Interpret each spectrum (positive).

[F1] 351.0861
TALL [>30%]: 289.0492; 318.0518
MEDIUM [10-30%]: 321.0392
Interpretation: C20H15O6+; most likely C20H14O6 as [M+H]+. No structure assigned.
Possible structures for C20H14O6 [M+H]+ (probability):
  Arnottin I, COc1ccc2c(c1OC)c(=O)oc1c3cc4c(cc3ccc21)OCO4, p=0.43
  dalmanol A, CC1c2c(O)cc(=O)c3c(O)cc4oc5cccc(O)c5c(c4c23)C1O, p=0.09
  CC1c2c(O)cc(O)c3c(=O)cc4oc5cccc(O)c5c(c-4c23)C1O, p=0.03
  not listed, p=0.45

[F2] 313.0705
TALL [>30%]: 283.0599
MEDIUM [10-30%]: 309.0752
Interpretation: Losses from the precursor: CH2O to 283.0599. Ion formula probably C17H13O6+.

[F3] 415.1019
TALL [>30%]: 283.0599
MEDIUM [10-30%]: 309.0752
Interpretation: Losses from the precursor: C5H8O4 to 283.0599. Ion formula probably C21H19O9+.
